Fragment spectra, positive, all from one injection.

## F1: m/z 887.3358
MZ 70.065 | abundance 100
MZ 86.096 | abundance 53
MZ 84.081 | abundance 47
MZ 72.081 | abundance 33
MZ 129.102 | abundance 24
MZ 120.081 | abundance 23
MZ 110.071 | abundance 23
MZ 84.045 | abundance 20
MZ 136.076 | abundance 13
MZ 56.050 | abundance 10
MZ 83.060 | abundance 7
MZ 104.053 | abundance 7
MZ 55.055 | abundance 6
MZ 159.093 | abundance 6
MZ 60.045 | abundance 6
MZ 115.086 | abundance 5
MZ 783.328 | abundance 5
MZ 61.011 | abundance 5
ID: Small ions: 136.076 C8H10NO+, 110.071 C5H8N3+, 86.096 C5H12N+, 84.081 C5H10N+, 84.045 C4H6NO+, 72.081 C4H10N+, 70.065 C4H8N+, 56.050 C3H6N+. tR 6.3 min.

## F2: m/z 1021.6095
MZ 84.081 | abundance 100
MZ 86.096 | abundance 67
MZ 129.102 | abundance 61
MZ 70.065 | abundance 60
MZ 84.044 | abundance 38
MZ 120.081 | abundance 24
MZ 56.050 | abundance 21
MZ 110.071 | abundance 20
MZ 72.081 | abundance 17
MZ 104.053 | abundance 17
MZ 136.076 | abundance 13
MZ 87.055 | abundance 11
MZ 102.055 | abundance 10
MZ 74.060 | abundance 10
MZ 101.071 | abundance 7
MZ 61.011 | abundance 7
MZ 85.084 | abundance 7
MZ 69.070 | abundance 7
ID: Small ions: 136.076 C8H10NO+, 110.071 C5H8N3+, 86.096 C5H12N+, 84.081 C5H10N+, 84.044 C4H6NO+, 72.081 C4H10N+, 70.065 C4H8N+, 56.050 C3H6N+. tR 6.3 min.

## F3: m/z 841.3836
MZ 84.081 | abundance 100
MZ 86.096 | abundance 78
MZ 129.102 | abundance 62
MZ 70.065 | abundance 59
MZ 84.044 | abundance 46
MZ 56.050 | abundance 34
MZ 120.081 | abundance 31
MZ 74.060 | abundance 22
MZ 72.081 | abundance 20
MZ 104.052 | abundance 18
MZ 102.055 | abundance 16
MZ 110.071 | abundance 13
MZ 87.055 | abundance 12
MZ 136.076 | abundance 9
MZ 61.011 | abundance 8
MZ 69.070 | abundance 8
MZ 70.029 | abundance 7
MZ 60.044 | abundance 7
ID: Small ions: 102.055 C4H8NO2+, 86.096 C5H12N+, 84.081 C5H10N+, 84.044 C4H6NO+, 74.060 C3H8NO+, 72.081 C4H10N+, 70.065 C4H8N+, 56.050 C3H6N+. tR 6.4 min.

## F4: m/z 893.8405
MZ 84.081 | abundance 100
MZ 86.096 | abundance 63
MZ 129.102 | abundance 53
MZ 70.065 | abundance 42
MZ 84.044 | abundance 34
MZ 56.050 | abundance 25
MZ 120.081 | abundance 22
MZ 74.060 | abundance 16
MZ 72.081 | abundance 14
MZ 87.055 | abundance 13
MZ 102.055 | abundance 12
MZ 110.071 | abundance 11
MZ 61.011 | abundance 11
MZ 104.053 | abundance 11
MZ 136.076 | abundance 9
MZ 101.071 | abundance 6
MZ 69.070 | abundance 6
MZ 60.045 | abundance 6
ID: Small ions: 87.055 C3H7N2O+, 86.096 C5H12N+, 84.081 C5H10N+, 84.044 C4H6NO+, 74.060 C3H8NO+, 72.081 C4H10N+, 70.065 C4H8N+, 56.050 C3H6N+. tR 6.4 min.

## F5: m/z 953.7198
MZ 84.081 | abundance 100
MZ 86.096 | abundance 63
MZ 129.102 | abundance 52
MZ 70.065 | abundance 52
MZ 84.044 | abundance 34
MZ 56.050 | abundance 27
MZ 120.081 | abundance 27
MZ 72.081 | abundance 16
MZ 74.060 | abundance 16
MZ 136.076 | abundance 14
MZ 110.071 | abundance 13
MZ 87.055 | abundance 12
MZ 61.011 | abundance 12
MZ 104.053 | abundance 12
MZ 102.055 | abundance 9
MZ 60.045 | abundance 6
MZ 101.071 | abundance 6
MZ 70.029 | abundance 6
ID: Small ions: 136.076 C8H10NO+, 86.096 C5H12N+, 84.081 C5H10N+, 84.044 C4H6NO+, 74.060 C3H8NO+, 72.081 C4H10N+, 70.065 C4H8N+, 56.050 C3H6N+. tR 6.4 min.

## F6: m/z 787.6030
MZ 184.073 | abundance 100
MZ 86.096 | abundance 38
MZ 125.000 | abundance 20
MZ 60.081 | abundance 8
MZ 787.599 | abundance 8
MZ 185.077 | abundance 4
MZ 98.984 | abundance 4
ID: Ion formula C44H85NO8P+; adduct and structure open. Class: Glycerophospholipids. The selected precursor is its M+1 isotope peak. tR 6.5 min.

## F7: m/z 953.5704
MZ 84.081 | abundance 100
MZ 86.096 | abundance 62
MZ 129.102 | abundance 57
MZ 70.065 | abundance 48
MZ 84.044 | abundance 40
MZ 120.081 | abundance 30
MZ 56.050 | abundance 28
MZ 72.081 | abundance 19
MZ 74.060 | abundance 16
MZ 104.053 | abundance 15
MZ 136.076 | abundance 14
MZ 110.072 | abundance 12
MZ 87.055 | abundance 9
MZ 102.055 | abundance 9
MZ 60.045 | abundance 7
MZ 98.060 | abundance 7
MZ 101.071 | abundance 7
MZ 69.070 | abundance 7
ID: Small ions: 136.076 C8H10NO+, 86.096 C5H12N+, 84.081 C5H10N+, 84.044 C4H6NO+, 74.060 C3H8NO+, 72.081 C4H10N+, 70.065 C4H8N+, 56.050 C3H6N+. tR 6.8 min.

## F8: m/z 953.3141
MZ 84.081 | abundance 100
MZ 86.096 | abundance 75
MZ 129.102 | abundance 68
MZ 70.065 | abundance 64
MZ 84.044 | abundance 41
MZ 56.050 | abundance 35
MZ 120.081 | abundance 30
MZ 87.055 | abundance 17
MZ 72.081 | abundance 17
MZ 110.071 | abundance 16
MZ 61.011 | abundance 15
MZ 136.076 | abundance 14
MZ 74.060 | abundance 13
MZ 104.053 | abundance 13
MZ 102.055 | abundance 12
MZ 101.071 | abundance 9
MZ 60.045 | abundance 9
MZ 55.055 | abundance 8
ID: Small ions: 110.071 C5H8N3+, 87.055 C3H7N2O+, 86.096 C5H12N+, 84.081 C5H10N+, 84.044 C4H6NO+, 72.081 C4H10N+, 70.065 C4H8N+, 56.050 C3H6N+. tR 7.0 min.

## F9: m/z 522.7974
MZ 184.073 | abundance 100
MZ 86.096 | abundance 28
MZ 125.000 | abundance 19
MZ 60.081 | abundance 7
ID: Small ions: 86.096 C5H12N+, 60.081 C3H10N+. tR 7.6 min.

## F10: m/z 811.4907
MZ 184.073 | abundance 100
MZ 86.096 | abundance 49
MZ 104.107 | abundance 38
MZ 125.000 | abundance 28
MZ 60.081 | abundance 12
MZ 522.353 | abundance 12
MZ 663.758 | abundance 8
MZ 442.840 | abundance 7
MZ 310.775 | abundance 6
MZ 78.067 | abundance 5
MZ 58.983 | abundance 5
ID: Small ions: 104.107 C5H14NO+, 86.096 C5H12N+, 60.081 C3H10N+. tR 7.7 min.

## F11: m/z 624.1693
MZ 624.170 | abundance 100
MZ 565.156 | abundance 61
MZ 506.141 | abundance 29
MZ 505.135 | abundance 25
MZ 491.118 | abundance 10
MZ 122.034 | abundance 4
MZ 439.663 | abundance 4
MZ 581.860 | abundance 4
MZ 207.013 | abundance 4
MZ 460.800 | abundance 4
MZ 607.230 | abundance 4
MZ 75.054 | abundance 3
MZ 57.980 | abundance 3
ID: Ranked ion formulas (unconfirmed): C31H30NO13+ (score 0.25, explains 63%). tR 7.9 min.

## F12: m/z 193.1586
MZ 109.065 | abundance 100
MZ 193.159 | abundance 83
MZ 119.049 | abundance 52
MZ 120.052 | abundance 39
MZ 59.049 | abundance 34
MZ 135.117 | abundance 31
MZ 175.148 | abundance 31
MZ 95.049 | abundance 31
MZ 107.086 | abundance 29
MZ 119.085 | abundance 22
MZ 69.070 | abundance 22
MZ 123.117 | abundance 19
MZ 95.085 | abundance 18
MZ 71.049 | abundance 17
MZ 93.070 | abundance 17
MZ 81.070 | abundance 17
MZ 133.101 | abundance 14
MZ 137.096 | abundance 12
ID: Assigned ions: 135.117 C10H15+, 109.065 C7H9O+, 59.049 C3H7O+. Ion C13H21O+, likely [M+H]+ of C13H20O; structure open. tR 8.8 min.
Ranked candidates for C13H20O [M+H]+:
- Ionone, CC(=O)C=CC1C(C)=CCCC1(C)C 0.19
- pseudoionone, CC(=O)C=CC=C(C)CCC=C(C)C 0.19
- other 0.62

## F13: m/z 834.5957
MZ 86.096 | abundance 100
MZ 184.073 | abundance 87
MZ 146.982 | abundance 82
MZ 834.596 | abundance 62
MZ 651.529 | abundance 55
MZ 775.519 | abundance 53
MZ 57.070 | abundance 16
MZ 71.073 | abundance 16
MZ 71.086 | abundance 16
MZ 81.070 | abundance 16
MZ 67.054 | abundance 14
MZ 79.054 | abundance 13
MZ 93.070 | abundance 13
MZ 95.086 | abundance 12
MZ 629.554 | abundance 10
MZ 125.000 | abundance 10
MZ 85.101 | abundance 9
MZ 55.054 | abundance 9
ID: Peaks explained: 146.982 C2H5NaO4P+, 86.096 C5H12N+, 81.070 C6H9+, 71.086 C5H11+, 67.054 C5H7+, 57.070 C4H9+. Ion C46H86NNaO8P+, likely [M+Na]+ of C46H86NO8P; structure open. tR 9.0 min.

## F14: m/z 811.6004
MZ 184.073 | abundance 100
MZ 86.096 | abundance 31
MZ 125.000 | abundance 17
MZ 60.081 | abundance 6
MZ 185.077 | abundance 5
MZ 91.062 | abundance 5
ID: Tentatively the lipid PC 38:4 (C46H84NO8P, [M+H]+). The selected precursor is its M+1 isotope peak. tR 9.0 min.

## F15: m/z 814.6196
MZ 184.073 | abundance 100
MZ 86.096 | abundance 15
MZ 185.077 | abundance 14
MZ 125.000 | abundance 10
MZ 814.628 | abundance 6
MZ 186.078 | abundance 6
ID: Tentatively the lipid PC 38:3 (C46H86NO8P, [M+H]+). The selected precursor is its M+2 isotope peak. tR 9.7 min.

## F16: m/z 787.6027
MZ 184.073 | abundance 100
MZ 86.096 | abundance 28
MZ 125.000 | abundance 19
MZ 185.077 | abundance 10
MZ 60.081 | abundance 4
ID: Ion formula C44H85NO8P+; adduct and structure open. Class: Glycerophospholipids. The selected precursor is its M+1 isotope peak. tR 9.8 min.

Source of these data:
Organism or sample type: Mus musculus
Instrument: Q Exactive
Run details: extract: 70% methanol; material: liver
Project: BAAT knockout mouse metabolome
